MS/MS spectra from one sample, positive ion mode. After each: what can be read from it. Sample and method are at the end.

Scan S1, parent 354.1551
strong (>30%): 234.1124 [C13H16NO3+] 354.1545 [precursor]
medium (5-30%): 192.1014 [C11H14NO2+] 216.1017 [C13H14NO2+] 235.1149
weak (<5%): 107.0486 147.0786 151.0742 159.0797 [C11H11O+] 174.0924 175.0978 176.1018 188.1067 [C12H14NO+] 193.1031 199.0974 217.1032 308.1481 336.1443
Annotation?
Ion formula probably C17H24NO7+. Confidence 0.67. Elutes at 0.4 min.

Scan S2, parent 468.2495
strong (>30%): 147.0430 [C9H7O2+] 177.0545 [C10H9O3+] 204.1020 [C12H14NO2+] 234.1124 [C13H16NO3+] 322.2120 [C17H28N3O3+]
medium (5-30%): 145.0283 [C9H5O2+] 178.0579 205.1056 275.1758 [C16H23N2O2+] 292.2016 [C16H26N3O2+] 293.2049 305.1867 [C17H25N2O3+] 323.2169 468.2510 [precursor]
weak (<5%): 86.0953 146.1662 148.0459 233.1274 235.1136 248.1308 251.1432 451.2221
Identity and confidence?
Tentatively COc1cc(C=CC(=O)NCCCCN(CCCN)C(=O)C=Cc2ccc(O)cc2)ccc1O or a related isomer (C26H33N3O5, [M+H]+). Class: Cinnamic acids and derivatives. Confidence 0.53. Elutes at 3.9 min.
Ranked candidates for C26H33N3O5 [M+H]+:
  COc1cc(C=CC(=O)NCCCCN(CCCN)C(=O)C=Cc2ccc(O)cc2)ccc1O (0.12)
  COc1cc(C=CC(=O)NCCCCNCCCNC(=O)C=Cc2ccc(O)cc2)ccc1O (0.11)
  COc1cc(C=CC(=O)N(CCCCN)CCCNC(=O)C=Cc2ccc(O)cc2)ccc1O (0.10)
  COc1cc(C=CC(=O)NCCCNCCCCNC(=O)C=Cc2ccc(O)cc2)ccc1O (0.05)
  something else (0.62)

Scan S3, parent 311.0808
strong (>30%): 108.0441 [C6H6NO+] 156.0112 [C6H6NO2S+ (piece *S(=O)(=O)c1ccc(N)cc1)] 156.0764 [C6H10N3O2+ (piece *Nc1cc(OC)nc(OC)n1)]
medium (5-30%): 92.0495 [C6H6N+ (piece *c1ccc(N)cc1)] 154.0609 [C6H8N3O2+ (piece *Nc1cc(OC)nc(OC)n1)] 155.0683 157.0786 173.0578 218.0223 [C6H8N3O4S+ (piece *S(=O)(=O)Nc1cc(OC)nc(OC)n1)] 245.1024 [C12H13N4O2+ loss of H2O2S] 311.0802 [precursor]
weak (<5%): 109.0476 110.0590 125.0579 127.0494 141.0526 157.0137 230.0801
What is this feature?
[M+H]+ of C12H14N4O4S, probably Sulfadimethoxine, COc1cc(NS(=O)(=O)c2ccc(N)cc2)nc(OC)n1. Class: Benzene and substituted derivatives. Confidence 0.79. Elutes at 4.4 min.
Ranked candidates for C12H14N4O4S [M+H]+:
  Sulfadimethoxine, COc1cc(NS(=O)(=O)c2ccc(N)cc2)nc(OC)n1 (0.79)
  sulphamoprine, COc1cc(OC)nc(NS(=O)(=O)c2ccc(N)cc2)n1 (0.09)
  Sulfadoxine, COc1ncnc(NS(=O)(=O)c2ccc(N)cc2)c1OC (0.05)
  something else (0.07)

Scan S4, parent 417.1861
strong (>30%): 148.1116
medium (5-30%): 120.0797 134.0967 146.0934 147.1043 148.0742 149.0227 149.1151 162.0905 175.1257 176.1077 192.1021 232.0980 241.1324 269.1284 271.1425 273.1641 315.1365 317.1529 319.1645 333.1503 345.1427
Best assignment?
Small ions: 148.1116 C10H14N+, 134.0967 C9H12N+. Elutes at 0.7 min.

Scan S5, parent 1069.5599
strong (>30%): 423.3628 [C30H47O+] 424.3660
medium (5-30%): 127.0382 [C6H7O3+] 129.0543 [C6H9O3+] 141.0181 [C6H5O4+] 145.0496 [C6H9O4+] 147.0652 [C6H11O4+] 217.1951 [C16H25+] 365.3203 [C27H41+] 405.3520 [C30H45+] 406.3557 425.3670 441.3733 [C30H49O2+] 567.4061 568.4086 599.3959
weak (<5%): 177.1636 189.1641 201.1641 203.1795 [C15H23+] 205.1594 581.3865
What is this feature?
Likely Soyasaponin bg, CC1=C(O)C(=O)CC(OC2CC(C)(C)CC3C4=CCC5C6(C)CCC(OC7OC(C(=O)O)C(O)C(O)C7OC7OC(CO)C(O)C(O)C7OC7OC(C)C(O)C(O)C7O)C(C)(CO)C6CCC5(C)C4(C)CCC23C)O1 or a close isomer (C54H84O21, [M+H]+). Confidence 0.72. Elutes at 6.1 min.
Ranked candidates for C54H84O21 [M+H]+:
  Soyasaponin bg, CC1=C(O)C(=O)CC(OC2CC(C)(C)CC3C4=CCC5C6(C)CCC(OC7OC(C(=O)O)C(O)C(O)C7OC7OC(CO)C(O)C(O)C7OC7OC(C)C(O)C(O)C7O)C(C)(CO)C6CCC5(C)C4(C)CCC23C)O1 (0.72)
  something else (0.28)

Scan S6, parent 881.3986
strong (>30%): 177.0537 [C10H9O3+] 265.1554 [C14H21N2O3+] 441.2021 463.1846
medium (5-30%): 207.0673 208.0588 266.1544 [C18H20NO+] 441.1633 442.2050 464.1903 465.1929 607.2181 618.3281 879.3268
weak (<5%): 174.0534 248.1316 291.1308 318.1046
What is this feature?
Ion formula C48H57N4O12+; adduct and structure open. A better scan would help confirm this. Confidence 0.95. Elutes at 4.6 min.

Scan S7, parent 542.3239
strong (>30%): 146.9824 [C2H5NaO4P+] 337.2726 483.2487 [C23H41NaO7P+ loss of C3H9N] 542.3198 [precursor]
medium (5-30%): 147.1166 [C11H15+] 164.9908 338.2756 484.2515
weak (<5%): 86.0980 359.2564 473.1863
Best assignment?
Likely formula C26H50NO7P ([M+Na]+, ion C26H50NNaO7P+). Class: Glycerophospholipids. Confidence 0.99. Elutes at 6.7 min.

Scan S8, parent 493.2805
strong (>30%): 251.0695 [C16H11O3+] 265.0860 [C17H13O3+] 493.2832 [precursor]
medium (5-30%): 129.1377 [C7H17N2+] 147.0439 [C9H7O2+] 155.1178 [C8H15N2O+] 169.1326 [C9H17N2O+] 204.1036 214.1915 [C11H24N3O+] 215.1906 229.2034 252.0709 266.0885 275.1743 [C16H23N2O2+] 291.0648 [C18H11O4+] 322.1471 348.1196 [C19H16N4O3+•] 375.2416 [C25H31N2O+] 422.2064 [C24H28N3O4+ loss of C4H9N] 464.2580 476.2544 [C28H34N3O4+ loss of NH3] 491.2227
Which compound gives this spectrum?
Likely formula C28H36N4O4 ([M+H]+, ion C28H37N4O4+). A better scan would help confirm this. Confidence 0.88. Elutes at 3.3 min.
Ranked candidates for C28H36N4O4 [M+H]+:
  O=C1CC2NCCCNCCCCN(CCCN1)C(=O)C=Cc1ccc(O)c(c1)Oc1ccc2cc1 (0.15)
  O=C1C2c3cc(ccc3OC2c2ccc(O)cc2)C2CC(O)=NCCCN1CCCCNCCCN2 (0.12)
  O=C1CC2NCCCNCCCCN(CCCN1)C(=O)C1c3c(cccc32)OC1c1ccc(O)cc1 (0.04)
  something else (0.69)

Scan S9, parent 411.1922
strong (>30%): 145.0280 [C9H5O2+] 147.0431 [C9H7O2+ coumaroyl acylium] 177.0544 [C10H9O3+ feruloyl acylium]
medium (5-30%): 178.0579 235.1446 [C13H19N2O2+ (piece *NCCCCNC(=O)C=Cc1ccc(O)cc1)] 265.1523
weak (<5%): 117.0326 [C8H5O+] 119.0495 [C8H7O+ (piece *C=Cc1ccc(O)cc1)] 146.0306 148.0488 149.0593 [C9H9O2+] 218.1167 248.1255
Identity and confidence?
[M+H]+ of C23H26N2O5, probably COc1cc(C=CC(=O)NCCCCNC(=O)C=Cc2ccc(O)cc2)ccc1O. Confidence 0.72. Elutes at 4.5 min.
Ranked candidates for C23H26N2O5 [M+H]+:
  COc1cc(C=CC(=O)NCCCCNC(=O)C=Cc2ccc(O)cc2)ccc1O (0.72)
  Coumaroyl feruloylputrescine, COc1cc(C=CC(=O)N(CCCCN)C(=O)C=Cc2ccc(O)cc2)ccc1O (0.04)
  something else (0.24)

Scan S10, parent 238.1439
strong (>30%): 178.1225 [C11H16NO+ loss of C2H4O2]
medium (5-30%): 109.0642 [C7H9O+] 119.0847 [C9H11+] 136.1121 [C9H14N+] 148.0770 149.0808 179.1269 238.1451 [precursor]
weak (<5%): 137.1130 150.1264 [C10H16N+ loss of C3H4O3]
Identity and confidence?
Likely formula C13H19NO3 ([M+H]+, ion C13H20NO3+). Confidence 0.85. Elutes at 5.5 min.

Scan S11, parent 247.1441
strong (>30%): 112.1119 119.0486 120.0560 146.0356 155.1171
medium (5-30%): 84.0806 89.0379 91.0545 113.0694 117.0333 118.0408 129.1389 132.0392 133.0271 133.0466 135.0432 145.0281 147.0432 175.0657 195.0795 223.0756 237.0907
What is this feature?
Tentative formulas, best first: C14H19N2O2+, score 0.74. Assuming C14H19N2O2+: fragments: 155.1171 C8H15N2O+, 147.0432 C9H7O2+, 145.0281 C9H5O2+, 135.0432 C8H7O2+, 133.0271 C8H5O2+, 119.0486 C8H7O+, 117.0333 C8H5O+, 112.1119 C7H14N+, 91.0545 C7H7+, 89.0379 C7H5+, 84.0806 C5H10N+. Elutes at 3.5 min.

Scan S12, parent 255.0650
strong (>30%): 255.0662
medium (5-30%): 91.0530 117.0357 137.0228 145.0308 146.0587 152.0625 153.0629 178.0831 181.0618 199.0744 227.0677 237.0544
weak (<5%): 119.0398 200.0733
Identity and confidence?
Tentatively Daidzein, O=c1c(-c2ccc(O)cc2)coc2cc(O)ccc12 or a related isomer (C15H10O4, [M+H]+). Elutes at 4.2 min.

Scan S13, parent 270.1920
strong (>30%): 183.1503 211.1438 [C11H19N2O2+ loss of CH5N3]
medium (5-30%): 98.0607 [C5H8NO+] 113.1059 138.1259 141.1024 [C7H13N2O+] 166.1233 [C10H16NO+] 184.1519 212.1485 253.1629 270.1927 [precursor]
weak (<5%): 86.0954 [C5H12N+] 146.0956 213.1488
Best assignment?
Tentatively cyclo(L-Leu-Arg), CC(C)CC1NC(=O)C(CCCNC(=N)N)NC1=O or a related isomer (C12H23N5O2, [M+H]+). Class: Carboxylic acids and derivatives. A better scan would help confirm this. Confidence 0.57. Elutes at 0.9 min.
Ranked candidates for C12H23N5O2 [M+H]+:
  cyclo(L-Leu-Arg), CC(C)CC1NC(=O)C(CCCNC(=N)N)NC1=O (0.57)
  CCC(C)C1NC(=O)C(CCCNC(=N)N)NC1=O (in silico) (0.05)
  something else (0.38)

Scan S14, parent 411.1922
strong (>30%): 145.0273 [C9H5O2+] 147.0430 [C9H7O2+ coumaroyl acylium] 177.0544 [C10H9O3+ feruloyl acylium]
medium (5-30%): 105.0335 [C7H5O+] 119.0470 127.0393 [C6H7O3+] 146.0311 148.0483 178.0569 244.1299 265.1583 [C19H21O+] 289.0700
weak (<5%): 89.0389 149.0602 235.1394
What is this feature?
[M+H]+ of C23H26N2O5, probably COc1cc(C=CC(=O)NCCCCNC(=O)C=Cc2ccc(O)cc2)ccc1O. Class: Cinnamic acids and derivatives. Confidence 0.70. Elutes at 4.4 min.
Ranked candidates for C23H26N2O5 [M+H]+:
  COc1cc(C=CC(=O)NCCCCNC(=O)C=Cc2ccc(O)cc2)ccc1O (0.70)
  Coumaroyl feruloylputrescine, COc1cc(C=CC(=O)N(CCCCN)C(=O)C=Cc2ccc(O)cc2)ccc1O (0.04)
  something else (0.26)

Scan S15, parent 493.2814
strong (>30%): 265.0857 [C17H13O3+] 493.2805 [precursor]
medium (5-30%): 155.1178 [C8H15N2O+] 214.1913 [C11H24N3O+] 229.2013 [C11H25N4O+] 251.0701 [C16H11O3+] 266.0891 419.1967 [C25H27N2O4+ loss of C3H10N2] 450.2396 [C26H32N3O4+ loss of C2H5N] 464.2553 [C27H34N3O4+ loss of CH3N]
weak (<5%): 112.1113 [C7H14N+] 119.0485 [C8H7O+] 120.0565 129.1385 [C7H17N2+] 212.1757 [C11H22N3O+] 230.2046 252.0741 253.0849 [C16H13O3+] 322.1431 [C20H20NO3+] 393.2169 [C24H29N2O3+] 465.2584 476.2540 [C28H34N3O4+ loss of NH3]
Best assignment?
Tentatively O=C1C2c3cc(ccc3OC2c2ccc(O)cc2)C2CC(O)=NCCCN1CCCCNCCCN2 or a related isomer (C28H36N4O4, [M+H]+). Confidence 0.51. Elutes at 3.5 min.
Ranked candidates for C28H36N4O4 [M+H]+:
  O=C1C2c3cc(ccc3OC2c2ccc(O)cc2)C2CC(O)=NCCCN1CCCCNCCCN2 (0.35)
  O=C1CC2NCCCNCCCCN(CCCN1)C(=O)C=Cc1ccc(O)c(c1)Oc1ccc2cc1 (0.12)
  O=C1CC2NCCCNCCCCN(CCCN1)C(=O)C1c3c(cccc32)OC1c1ccc(O)cc1 (0.11)
  O=C1CC2NCCCCNCCCN(CCCN1)C(=O)C1c3cc2ccc3OC1c1ccc(O)cc1 (0.06)
  something else (0.36)

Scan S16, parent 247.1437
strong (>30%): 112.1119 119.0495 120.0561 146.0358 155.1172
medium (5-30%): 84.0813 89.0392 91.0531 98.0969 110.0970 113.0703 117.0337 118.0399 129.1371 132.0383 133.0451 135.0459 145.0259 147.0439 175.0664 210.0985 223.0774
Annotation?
Tentative formulas, best first: C14H19N2O2+, score 0.73. Assuming C14H19N2O2+: fragments: 155.1172 C8H15N2O+, 147.0439 C9H7O2+, 119.0495 C8H7O+, 117.0337 C8H5O+, 113.0703 C5H9N2O+, 112.1119 C7H14N+, 110.0970 C7H12N+, 98.0969 C6H12N+, 91.0531 C7H7+, 89.0392 C7H5+, 84.0813 C5H10N+. Elutes at 3.4 min.

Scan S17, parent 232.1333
strong (>30%): 189.0788 [C11H11NO2+•] 204.1015 [C12H14NO2+ loss of C2H4]
medium (5-30%): 134.0966 [C9H12N+ loss of C5H6O2] 158.0962 [C11H12N+ loss of C3H6O2] 160.0754 [C10H10NO+ loss of C4H8O] 161.0828 162.0909 [C10H12NO+ loss of C4H6O] 175.0983 [C11H13NO+•] 176.1065 [C11H14NO+ loss of C3H4O] 205.1050 232.1341 [precursor]
weak (<5%): 132.0807 [C9H10N+] 135.1037 145.0914 146.0978 147.1030 174.0901 [C11H12NO+ loss of C3H6O] 190.0839 202.0849 203.0925
What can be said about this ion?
Likely formula C14H17NO2 ([M+H]+, ion C14H18NO2+). Confidence 0.71. Elutes at 5.2 min.
Ranked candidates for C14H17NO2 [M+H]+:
  6-ethoxy-2,2,4-trimethylquinolin-8-one, CCOC1=CC(=O)C2=NC(C)(C)C=C(C)C2=C1 (0.17)
  something else (0.83)

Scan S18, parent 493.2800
strong (>30%): 265.0867 [C17H13O3+] 493.2812 [precursor]
medium (5-30%): 112.1111 [C7H14N+] 129.1392 [C7H17N2+] 147.0431 [C9H7O2+] 155.1179 [C8H15N2O+] 169.1331 [C9H17N2O+] 214.1939 229.2028 [C11H25N4O+] 251.0718 275.1739 [C16H23N2O2+] 291.0652 [C18H11O4+] 322.1442 [C20H20NO3+] 348.1238 [C21H18NO4+] 349.2651 [C24H33N2+] 375.2367 [C20H31N4O3+] 422.2076 [C24H28N3O4+ loss of C4H9N] 476.2603
weak (<5%): 266.0892 360.2264 [C20H30N3O3+] 419.2048 [C24H27N4O3+ loss of C4H10O] 464.2528 [C27H34N3O4+ loss of CH3N]
Best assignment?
Likely formula C28H36N4O4 ([M+H]+, ion C28H37N4O4+). A better scan would help confirm this. Confidence 0.86. Elutes at 3.3 min.
Ranked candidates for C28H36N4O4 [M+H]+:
  O=C1CC2NCCCNCCCCN(CCCN1)C(=O)C=Cc1ccc(O)c(c1)Oc1ccc2cc1 (0.15)
  O=C1C2c3cc(ccc3OC2c2ccc(O)cc2)C2CC(O)=NCCCN1CCCCNCCCN2 (0.12)
  O=C1CC2NCCCNCCCCN(CCCN1)C(=O)C1c3c(cccc32)OC1c1ccc(O)cc1 (0.04)
  something else (0.69)

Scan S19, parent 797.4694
strong (>30%): 141.0174 [C6H5O4+] 423.3624 [C30H47O+] 441.3716 [C30H49O2+]
medium (5-30%): 145.0478 159.0284 [C6H7O5+] 163.0588 [C6H11O5+] 177.1624 [C13H21+] 189.1650 201.1613 203.1794 [C15H23+] 215.1802 [C16H23+] 217.1959 [C16H25+] 219.1776 221.1920 229.1955 [C17H25+] 243.2153 247.2081 405.3559 [C23H49O5+] 424.3669 425.3676 442.3733 599.3972
Identity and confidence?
Tentatively Soyasaponin III, CC1(C)CC(O)C2(C)CCC3(C)C(=CCC4C5(C)CCC(OC6OC(C(=O)O)C(O)C(O)C6OC6OC(CO)C(O)C(O)C6O)C(C)(CO)C5CCC43C)C2C1 or a related isomer (C42H68O14, [M+H]+). Class: Prenol lipids. Confidence 0.68. Elutes at 5.9 min.
Ranked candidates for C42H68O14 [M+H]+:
  Soyasaponin III, CC1(C)CC(O)C2(C)CCC3(C)C(=CCC4C5(C)CCC(OC6OC(C(=O)O)C(O)C(O)C6OC6OC(CO)C(O)C(O)C6O)C(C)(CO)C5CCC43C)C2C1 (0.68)
  CC1(C)CC2C3=CCC4C5(C)CCC(OC6OC(C(=O)O)C(O)C(O)C6OC6OC(CO)C(O)C(O)C6O)C(C)(CO)C5CCC4(C)C3(C)CCC2(C)CC1O (0.07)
  something else (0.25)

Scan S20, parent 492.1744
strong (>30%): 133.0312 [C5H9O2S+] 150.0578 [C5H12NO2S+]
medium (5-30%): 104.0526 [C4H10NS+] 151.0603
weak (<5%): 102.0547 134.0346 152.0538
What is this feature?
Ion formula probably C17H34NO13S+. This ion alone may not settle the call. Confidence 0.54. Elutes at 0.3 min.

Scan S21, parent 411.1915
strong (>30%): 145.0278 [C9H5O2+] 147.0444 [C9H7O2+ coumaroyl acylium] 177.0544 [C10H9O3+ feruloyl acylium]
medium (5-30%): 146.0331 148.0481 178.0583 235.1426 [C13H19N2O2+ (piece *NCCCCNC(=O)C=Cc1ccc(O)cc1)] 265.1547 [C14H21N2O3+]
weak (<5%): 117.0308 119.0495 127.0394 [C6H7O3+] 149.0589 [C9H9O2+] 218.1205 266.1577
Best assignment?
[M+H]+ of C23H26N2O5, probably COc1cc(C=CC(=O)NCCCCNC(=O)C=Cc2ccc(O)cc2)ccc1O. Class: Cinnamic acids and derivatives. Confidence 0.72. Elutes at 4.4 min.
Ranked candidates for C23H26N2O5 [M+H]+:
  COc1cc(C=CC(=O)NCCCCNC(=O)C=Cc2ccc(O)cc2)ccc1O (0.72)
  Coumaroyl feruloylputrescine, COc1cc(C=CC(=O)N(CCCCN)C(=O)C=Cc2ccc(O)cc2)ccc1O (0.04)
  something else (0.24)

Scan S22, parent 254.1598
strong (>30%): 195.1120 [C10H15N2O2+ loss of CH5N3]
medium (5-30%): 98.0586 120.0820 125.0701 [C6H9N2O+] 126.0916 [C7H12NO+] 127.0416 136.0749 [C8H10NO+] 146.0967 149.0541 153.0562 165.0574 167.1188 [C9H15N2O+ loss of C2H5N3O] 169.1330 [C9H17N2O+ loss of C2H3N3O] 192.1013 196.1147 197.1260 [C8H15N5O+•]
weak (<5%): 95.0585 124.0733 124.1105 182.1131 194.1265 201.0082
What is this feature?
Tentatively Verpacamide A, NC(N)=NCCCC1NC(=O)C2CCCN2C1=O or a related isomer (C11H19N5O2, [M+H]+). Confidence 0.62. Elutes at 0.5 min.
Ranked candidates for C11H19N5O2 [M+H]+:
  Verpacamide A, NC(N)=NCCCC1NC(=O)C2CCCN2C1=O (0.62)
  something else (0.38)

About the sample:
Source given for the study: food metagenome
Instrument: maXis
Preparation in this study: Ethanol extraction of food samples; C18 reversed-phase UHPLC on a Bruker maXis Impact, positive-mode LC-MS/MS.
Run details: extract: ethanol; food group: Grain_mixtures_zoo_foods_corn_base; material: primate browse biscuit 57; method: C18 RP-UHPLC, positive mode, maXis Impact
Title: GFOP - Food - Plate15 grain
Keywords: Global FoodOmics, GFOP, food, grain, metabolome, microbiome
Accession: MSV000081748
